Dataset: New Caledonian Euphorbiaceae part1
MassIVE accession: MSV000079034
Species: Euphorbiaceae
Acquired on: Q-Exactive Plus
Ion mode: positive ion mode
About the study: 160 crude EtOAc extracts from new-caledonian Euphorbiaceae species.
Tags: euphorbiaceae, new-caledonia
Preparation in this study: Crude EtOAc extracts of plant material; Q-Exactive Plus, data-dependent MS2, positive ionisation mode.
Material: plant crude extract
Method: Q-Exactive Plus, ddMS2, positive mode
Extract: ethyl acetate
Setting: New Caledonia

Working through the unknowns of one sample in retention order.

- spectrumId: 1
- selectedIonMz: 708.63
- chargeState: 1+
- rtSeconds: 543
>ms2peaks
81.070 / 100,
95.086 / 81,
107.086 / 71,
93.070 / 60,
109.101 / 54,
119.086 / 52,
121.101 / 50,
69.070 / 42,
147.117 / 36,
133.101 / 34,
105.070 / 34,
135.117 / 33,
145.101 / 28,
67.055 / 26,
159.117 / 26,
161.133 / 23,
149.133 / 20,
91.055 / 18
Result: Fragments with one fitting formula: 161.133 C12H17+, 159.117 C12H15+, 149.133 C11H17+, 147.117 C11H15+, 133.101 C10H13+, 119.086 C9H11+, 109.101 C8H13+, 107.086 C8H11+, 105.070 C8H9+, 95.086 C7H11+, 93.070 C7H9+, 91.055 C7H7+, 81.070 C6H9+. Possible markers: 91.055 (benzyl or tropylium). Formula: undetermined. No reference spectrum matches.

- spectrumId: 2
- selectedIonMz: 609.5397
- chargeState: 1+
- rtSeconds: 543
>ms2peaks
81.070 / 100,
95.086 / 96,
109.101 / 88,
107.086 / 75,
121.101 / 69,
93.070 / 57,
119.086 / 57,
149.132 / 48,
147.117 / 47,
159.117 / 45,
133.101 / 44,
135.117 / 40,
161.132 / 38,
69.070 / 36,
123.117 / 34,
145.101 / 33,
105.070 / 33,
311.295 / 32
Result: Fragments with one fitting formula: 161.132 C12H17+, 159.117 C12H15+, 149.132 C11H17+, 147.117 C11H15+, 145.101 C11H13+, 133.101 C10H13+, 123.117 C9H15+, 119.086 C9H11+, 109.101 C8H13+, 107.086 C8H11+, 105.070 C8H9+, 95.086 C7H11+, 93.070 C7H9+, 81.070 C6H9+. Formula: undetermined. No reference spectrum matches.

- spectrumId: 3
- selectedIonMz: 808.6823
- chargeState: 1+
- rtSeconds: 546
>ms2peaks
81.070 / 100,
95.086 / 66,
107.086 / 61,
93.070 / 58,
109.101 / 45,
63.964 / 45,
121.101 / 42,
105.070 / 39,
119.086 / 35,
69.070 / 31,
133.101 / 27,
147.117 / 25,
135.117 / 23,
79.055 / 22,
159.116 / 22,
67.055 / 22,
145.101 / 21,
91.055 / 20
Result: Fragments with one fitting formula: 147.117 C11H15+, 145.101 C11H13+, 133.101 C10H13+, 119.086 C9H11+, 109.101 C8H13+, 107.086 C8H11+, 105.070 C8H9+, 95.086 C7H11+, 93.070 C7H9+, 91.055 C7H7+, 81.070 C6H9+, 79.055 C6H7+, 67.055 C5H7+. Possible markers: 91.055 (benzyl or tropylium). Formula: undetermined. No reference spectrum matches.

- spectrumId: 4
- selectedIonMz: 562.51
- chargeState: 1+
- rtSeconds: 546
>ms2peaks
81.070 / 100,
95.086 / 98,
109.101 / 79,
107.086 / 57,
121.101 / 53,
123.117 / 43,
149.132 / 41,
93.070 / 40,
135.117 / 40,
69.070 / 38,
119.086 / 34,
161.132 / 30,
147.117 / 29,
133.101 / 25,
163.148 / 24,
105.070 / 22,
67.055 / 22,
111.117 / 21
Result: Fragments with one fitting formula: 163.148 C12H19+, 161.132 C12H17+, 149.132 C11H17+, 147.117 C11H15+, 133.101 C10H13+, 123.117 C9H15+, 119.086 C9H11+, 111.117 C8H15+, 109.101 C8H13+, 107.086 C8H11+, 105.070 C8H9+, 95.086 C7H11+, 93.070 C7H9+, 81.070 C6H9+, 69.070 C5H9+. Formula: undetermined. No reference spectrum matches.

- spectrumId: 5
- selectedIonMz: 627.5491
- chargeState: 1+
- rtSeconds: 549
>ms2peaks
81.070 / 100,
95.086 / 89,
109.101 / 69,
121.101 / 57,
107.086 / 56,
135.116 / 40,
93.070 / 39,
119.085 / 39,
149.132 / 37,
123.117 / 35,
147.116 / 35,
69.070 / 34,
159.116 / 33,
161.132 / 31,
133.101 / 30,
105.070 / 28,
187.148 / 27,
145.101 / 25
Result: Fragments with one fitting formula: 161.132 C12H17+, 133.101 C10H13+, 123.117 C9H15+, 119.085 C9H11+, 109.101 C8H13+, 107.086 C8H11+, 105.070 C8H9+, 95.086 C7H11+, 93.070 C7H9+, 81.070 C6H9+, 69.070 C5H9+. Formula: undetermined. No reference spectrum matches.

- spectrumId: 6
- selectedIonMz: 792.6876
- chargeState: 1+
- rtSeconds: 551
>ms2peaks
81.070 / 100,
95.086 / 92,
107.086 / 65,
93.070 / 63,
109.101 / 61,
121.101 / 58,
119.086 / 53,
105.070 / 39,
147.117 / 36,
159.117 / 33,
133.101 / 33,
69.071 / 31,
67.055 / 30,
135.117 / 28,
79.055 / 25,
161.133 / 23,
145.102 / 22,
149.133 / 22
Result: Fragments with one fitting formula: 161.133 C12H17+, 159.117 C12H15+, 149.133 C11H17+, 147.117 C11H15+, 145.102 C11H13+, 133.101 C10H13+, 119.086 C9H11+, 109.101 C8H13+, 107.086 C8H11+, 105.070 C8H9+, 95.086 C7H11+, 93.070 C7H9+, 81.070 C6H9+. Formula: undetermined. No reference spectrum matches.

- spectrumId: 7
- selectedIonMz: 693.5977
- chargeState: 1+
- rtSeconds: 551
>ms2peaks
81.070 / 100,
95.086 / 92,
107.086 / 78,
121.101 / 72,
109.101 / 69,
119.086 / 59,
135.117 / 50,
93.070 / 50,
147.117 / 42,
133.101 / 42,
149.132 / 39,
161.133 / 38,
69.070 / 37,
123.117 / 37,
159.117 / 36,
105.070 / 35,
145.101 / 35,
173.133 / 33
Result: Fragments with one fitting formula: 173.133 C13H17+, 161.133 C12H17+, 159.117 C12H15+, 149.132 C11H17+, 147.117 C11H15+, 145.101 C11H13+, 133.101 C10H13+, 123.117 C9H15+, 119.086 C9H11+, 109.101 C8H13+, 107.086 C8H11+, 105.070 C8H9+, 95.086 C7H11+, 93.070 C7H9+, 81.070 C6H9+. Formula: undetermined. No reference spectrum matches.

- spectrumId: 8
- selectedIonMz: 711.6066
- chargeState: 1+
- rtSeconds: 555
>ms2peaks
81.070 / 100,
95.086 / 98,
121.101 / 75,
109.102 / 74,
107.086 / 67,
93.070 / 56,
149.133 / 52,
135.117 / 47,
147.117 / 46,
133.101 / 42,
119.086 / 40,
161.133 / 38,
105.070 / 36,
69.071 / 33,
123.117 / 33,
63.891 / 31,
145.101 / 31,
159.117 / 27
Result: Fragments with one fitting formula: 161.133 C12H17+, 159.117 C12H15+, 149.133 C11H17+, 147.117 C11H15+, 145.101 C11H13+, 133.101 C10H13+, 123.117 C9H15+, 119.086 C9H11+, 109.102 C8H13+, 107.086 C8H11+, 105.070 C8H9+, 95.086 C7H11+, 93.070 C7H9+, 81.070 C6H9+. Formula: undetermined. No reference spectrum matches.

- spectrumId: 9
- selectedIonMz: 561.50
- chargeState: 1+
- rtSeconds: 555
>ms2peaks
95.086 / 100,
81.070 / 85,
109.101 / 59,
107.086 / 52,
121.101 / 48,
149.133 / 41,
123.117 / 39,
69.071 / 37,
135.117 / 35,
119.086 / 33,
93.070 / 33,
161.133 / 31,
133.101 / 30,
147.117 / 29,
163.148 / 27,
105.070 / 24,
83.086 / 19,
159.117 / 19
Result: Fragments with one fitting formula: 163.148 C12H19+, 161.133 C12H17+, 159.117 C12H15+, 149.133 C11H17+, 147.117 C11H15+, 133.101 C10H13+, 123.117 C9H15+, 119.086 C9H11+, 109.101 C8H13+, 107.086 C8H11+, 105.070 C8H9+, 95.086 C7H11+, 93.070 C7H9+, 83.086 C6H11+, 81.070 C6H9+. Formula: undetermined. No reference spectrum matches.

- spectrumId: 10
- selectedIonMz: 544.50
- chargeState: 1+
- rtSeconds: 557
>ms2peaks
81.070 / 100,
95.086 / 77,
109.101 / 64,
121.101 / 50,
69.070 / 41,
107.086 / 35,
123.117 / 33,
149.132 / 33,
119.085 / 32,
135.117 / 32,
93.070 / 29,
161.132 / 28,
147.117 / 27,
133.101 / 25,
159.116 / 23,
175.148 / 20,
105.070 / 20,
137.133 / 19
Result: Fragments with one fitting formula: 149.132 C11H17+, 147.117 C11H15+, 137.133 C10H17+, 133.101 C10H13+, 123.117 C9H15+, 119.085 C9H11+, 109.101 C8H13+, 107.086 C8H11+, 105.070 C8H9+, 95.086 C7H11+, 93.070 C7H9+, 81.070 C6H9+. Formula: undetermined. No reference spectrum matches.

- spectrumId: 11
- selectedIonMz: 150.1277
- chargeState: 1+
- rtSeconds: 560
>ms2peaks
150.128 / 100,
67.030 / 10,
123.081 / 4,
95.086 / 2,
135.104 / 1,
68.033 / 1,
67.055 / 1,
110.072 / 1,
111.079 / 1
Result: Formula: undetermined. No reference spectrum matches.

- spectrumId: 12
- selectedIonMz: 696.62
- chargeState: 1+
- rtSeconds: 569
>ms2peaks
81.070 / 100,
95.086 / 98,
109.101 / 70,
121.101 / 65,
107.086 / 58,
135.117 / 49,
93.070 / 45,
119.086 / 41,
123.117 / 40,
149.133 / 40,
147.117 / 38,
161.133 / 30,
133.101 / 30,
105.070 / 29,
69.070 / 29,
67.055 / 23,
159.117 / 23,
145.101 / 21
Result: Fragments with one fitting formula: 161.133 C12H17+, 159.117 C12H15+, 149.133 C11H17+, 147.117 C11H15+, 145.101 C11H13+, 133.101 C10H13+, 123.117 C9H15+, 119.086 C9H11+, 109.101 C8H13+, 107.086 C8H11+, 105.070 C8H9+, 95.086 C7H11+, 93.070 C7H9+, 81.070 C6H9+. Formula: undetermined. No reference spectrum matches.

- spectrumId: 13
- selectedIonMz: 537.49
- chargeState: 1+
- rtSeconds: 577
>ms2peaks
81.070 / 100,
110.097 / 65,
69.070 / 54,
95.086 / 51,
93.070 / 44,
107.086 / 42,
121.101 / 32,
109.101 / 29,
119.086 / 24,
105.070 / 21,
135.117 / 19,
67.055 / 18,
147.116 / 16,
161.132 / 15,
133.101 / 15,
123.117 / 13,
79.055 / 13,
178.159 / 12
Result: Fragments with one fitting formula: 161.132 C12H17+, 133.101 C10H13+, 123.117 C9H15+, 119.086 C9H11+, 110.097 C7H12N+, 109.101 C8H13+, 107.086 C8H11+, 105.070 C8H9+, 95.086 C7H11+, 93.070 C7H9+, 81.070 C6H9+, 79.055 C6H7+, 69.070 C5H9+, 67.055 C5H7+. Formula: undetermined. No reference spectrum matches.

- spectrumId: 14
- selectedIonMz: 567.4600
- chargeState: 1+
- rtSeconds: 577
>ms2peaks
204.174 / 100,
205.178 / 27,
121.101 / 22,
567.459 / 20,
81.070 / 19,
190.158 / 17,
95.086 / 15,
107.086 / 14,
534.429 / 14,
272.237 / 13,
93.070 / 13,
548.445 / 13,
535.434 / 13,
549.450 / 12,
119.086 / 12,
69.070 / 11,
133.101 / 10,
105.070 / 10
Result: Fragments with one fitting formula: 133.101 C10H13+, 119.086 C9H11+, 107.086 C8H11+, 105.070 C8H9+, 95.086 C7H11+, 93.070 C7H9+, 81.070 C6H9+. Formula: undetermined. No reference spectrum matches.

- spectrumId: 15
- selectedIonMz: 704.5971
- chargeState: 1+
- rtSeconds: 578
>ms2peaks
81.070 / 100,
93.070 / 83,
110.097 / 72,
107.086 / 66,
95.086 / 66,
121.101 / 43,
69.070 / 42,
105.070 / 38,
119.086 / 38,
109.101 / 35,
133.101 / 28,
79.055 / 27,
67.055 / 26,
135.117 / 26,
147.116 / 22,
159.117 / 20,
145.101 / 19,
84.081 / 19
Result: Fragments with one fitting formula: 159.117 C12H15+, 145.101 C11H13+, 133.101 C10H13+, 119.086 C9H11+, 110.097 C7H12N+, 109.101 C8H13+, 107.086 C8H11+, 105.070 C8H9+, 95.086 C7H11+, 93.070 C7H9+, 84.081 C5H10N+, 81.070 C6H9+, 79.055 C6H7+, 67.055 C5H7+. Possible markers: 84.081 (lysine or pipecolate immonium). Formula: undetermined. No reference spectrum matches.

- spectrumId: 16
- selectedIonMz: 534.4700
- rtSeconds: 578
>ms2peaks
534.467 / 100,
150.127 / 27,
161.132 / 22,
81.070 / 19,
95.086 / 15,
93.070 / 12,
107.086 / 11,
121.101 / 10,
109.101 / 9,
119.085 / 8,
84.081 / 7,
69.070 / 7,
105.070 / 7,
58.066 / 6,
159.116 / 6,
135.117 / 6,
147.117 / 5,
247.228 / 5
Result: Fragments with one fitting formula: 161.132 C12H17+, 150.127 C10H16N+, 147.117 C11H15+, 119.085 C9H11+, 109.101 C8H13+, 107.086 C8H11+, 105.070 C8H9+, 95.086 C7H11+, 93.070 C7H9+, 84.081 C5H10N+, 81.070 C6H9+, 69.070 C5H9+. Possible markers: 84.081 (lysine or pipecolate immonium). Formula: undetermined. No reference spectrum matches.

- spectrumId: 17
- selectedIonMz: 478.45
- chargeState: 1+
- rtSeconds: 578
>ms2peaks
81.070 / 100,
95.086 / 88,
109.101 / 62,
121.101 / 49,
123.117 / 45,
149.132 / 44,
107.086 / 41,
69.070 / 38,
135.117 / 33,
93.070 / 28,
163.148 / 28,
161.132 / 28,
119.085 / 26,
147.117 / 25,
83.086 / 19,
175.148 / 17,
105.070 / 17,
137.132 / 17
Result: Fragments with one fitting formula: 163.148 C12H19+, 161.132 C12H17+, 149.132 C11H17+, 147.117 C11H15+, 137.132 C10H17+, 123.117 C9H15+, 119.085 C9H11+, 109.101 C8H13+, 107.086 C8H11+, 105.070 C8H9+, 95.086 C7H11+, 93.070 C7H9+, 83.086 C6H11+, 81.070 C6H9+, 69.070 C5H9+. Formula: undetermined. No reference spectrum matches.

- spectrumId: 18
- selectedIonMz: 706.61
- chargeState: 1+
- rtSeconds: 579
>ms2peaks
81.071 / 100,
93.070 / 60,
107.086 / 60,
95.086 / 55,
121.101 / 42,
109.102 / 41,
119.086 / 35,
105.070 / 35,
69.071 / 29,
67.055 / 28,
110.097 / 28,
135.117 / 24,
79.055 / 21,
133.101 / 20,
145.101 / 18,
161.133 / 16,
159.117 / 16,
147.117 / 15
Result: Fragments with one fitting formula: 161.133 C12H17+, 159.117 C12H15+, 147.117 C11H15+, 145.101 C11H13+, 133.101 C10H13+, 119.086 C9H11+, 110.097 C7H12N+, 109.102 C8H13+, 107.086 C8H11+, 105.070 C8H9+, 95.086 C7H11+, 93.070 C7H9+, 79.055 C6H7+. Formula: undetermined. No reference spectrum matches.

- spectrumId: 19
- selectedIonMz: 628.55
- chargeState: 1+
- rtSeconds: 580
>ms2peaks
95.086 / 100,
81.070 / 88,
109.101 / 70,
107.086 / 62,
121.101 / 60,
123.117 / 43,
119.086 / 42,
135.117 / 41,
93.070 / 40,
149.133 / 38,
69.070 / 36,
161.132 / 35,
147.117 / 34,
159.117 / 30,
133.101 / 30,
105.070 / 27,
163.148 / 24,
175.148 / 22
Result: Fragments with one fitting formula: 163.148 C12H19+, 161.132 C12H17+, 159.117 C12H15+, 149.133 C11H17+, 147.117 C11H15+, 133.101 C10H13+, 123.117 C9H15+, 119.086 C9H11+, 109.101 C8H13+, 107.086 C8H11+, 105.070 C8H9+, 95.086 C7H11+, 93.070 C7H9+, 81.070 C6H9+. Formula: undetermined. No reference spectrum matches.

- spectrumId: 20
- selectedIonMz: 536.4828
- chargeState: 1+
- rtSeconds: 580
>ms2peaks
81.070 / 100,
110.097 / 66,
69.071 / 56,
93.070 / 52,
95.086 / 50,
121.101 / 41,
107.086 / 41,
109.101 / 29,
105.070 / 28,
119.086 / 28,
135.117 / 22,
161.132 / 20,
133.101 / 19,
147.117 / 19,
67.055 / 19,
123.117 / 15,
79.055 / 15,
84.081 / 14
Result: Fragments with one fitting formula: 161.132 C12H17+, 147.117 C11H15+, 133.101 C10H13+, 123.117 C9H15+, 119.086 C9H11+, 110.097 C7H12N+, 109.101 C8H13+, 107.086 C8H11+, 105.070 C8H9+, 95.086 C7H11+, 93.070 C7H9+, 84.081 C5H10N+, 81.070 C6H9+, 79.055 C6H7+. Formula: undetermined. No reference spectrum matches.

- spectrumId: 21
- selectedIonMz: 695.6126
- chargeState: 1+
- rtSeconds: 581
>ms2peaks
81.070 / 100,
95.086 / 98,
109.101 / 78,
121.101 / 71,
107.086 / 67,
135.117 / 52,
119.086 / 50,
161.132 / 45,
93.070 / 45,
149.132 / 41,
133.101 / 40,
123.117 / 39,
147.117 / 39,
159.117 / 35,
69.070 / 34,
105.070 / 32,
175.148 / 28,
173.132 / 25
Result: Fragments with one fitting formula: 173.132 C13H17+, 161.132 C12H17+, 159.117 C12H15+, 149.132 C11H17+, 147.117 C11H15+, 133.101 C10H13+, 123.117 C9H15+, 119.086 C9H11+, 109.101 C8H13+, 107.086 C8H11+, 105.070 C8H9+, 95.086 C7H11+, 93.070 C7H9+, 81.070 C6H9+, 69.070 C5H9+. Formula: undetermined. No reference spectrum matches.

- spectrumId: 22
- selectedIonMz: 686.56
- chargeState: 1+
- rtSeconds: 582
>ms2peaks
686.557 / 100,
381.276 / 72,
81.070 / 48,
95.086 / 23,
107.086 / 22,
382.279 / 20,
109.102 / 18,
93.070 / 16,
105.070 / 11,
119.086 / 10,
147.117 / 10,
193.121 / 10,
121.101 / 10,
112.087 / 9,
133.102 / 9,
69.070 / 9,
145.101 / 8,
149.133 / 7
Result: Fragments with one fitting formula: 149.133 C11H17+, 147.117 C11H15+, 145.101 C11H13+, 112.087 C5H10N3+, 109.102 C8H13+, 107.086 C8H11+, 105.070 C8H9+, 95.086 C7H11+, 93.070 C7H9+. Formula: undetermined. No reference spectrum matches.

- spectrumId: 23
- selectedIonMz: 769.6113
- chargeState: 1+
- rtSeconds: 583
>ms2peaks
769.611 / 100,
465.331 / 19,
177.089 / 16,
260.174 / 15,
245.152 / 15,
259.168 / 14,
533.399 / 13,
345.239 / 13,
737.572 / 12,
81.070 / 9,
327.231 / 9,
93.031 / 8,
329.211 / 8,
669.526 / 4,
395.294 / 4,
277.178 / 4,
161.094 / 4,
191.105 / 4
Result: Formula: undetermined. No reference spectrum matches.

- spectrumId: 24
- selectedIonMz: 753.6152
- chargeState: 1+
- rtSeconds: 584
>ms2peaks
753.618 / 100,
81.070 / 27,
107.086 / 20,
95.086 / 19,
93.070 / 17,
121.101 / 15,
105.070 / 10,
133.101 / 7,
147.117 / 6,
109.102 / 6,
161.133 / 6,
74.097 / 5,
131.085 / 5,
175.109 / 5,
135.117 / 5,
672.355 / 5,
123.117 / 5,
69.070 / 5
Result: Fragments with one fitting formula: 161.133 C12H17+, 133.101 C10H13+, 123.117 C9H15+, 109.102 C8H13+, 107.086 C8H11+, 105.070 C8H9+, 95.086 C7H11+, 93.070 C7H9+, 81.070 C6H9+, 74.097 C4H12N+, 69.070 C5H9+. Formula: undetermined. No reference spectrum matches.

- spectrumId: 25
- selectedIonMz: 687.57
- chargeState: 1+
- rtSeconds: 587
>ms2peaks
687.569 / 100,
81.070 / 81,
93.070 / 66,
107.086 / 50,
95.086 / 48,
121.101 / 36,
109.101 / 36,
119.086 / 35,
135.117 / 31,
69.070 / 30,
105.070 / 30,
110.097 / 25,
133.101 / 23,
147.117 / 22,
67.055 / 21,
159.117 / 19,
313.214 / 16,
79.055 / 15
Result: Fragments with one fitting formula: 159.117 C12H15+, 147.117 C11H15+, 133.101 C10H13+, 119.086 C9H11+, 110.097 C7H12N+, 109.101 C8H13+, 107.086 C8H11+, 105.070 C8H9+, 95.086 C7H11+, 93.070 C7H9+, 81.070 C6H9+, 79.055 C6H7+, 69.070 C5H9+. Formula: undetermined. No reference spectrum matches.
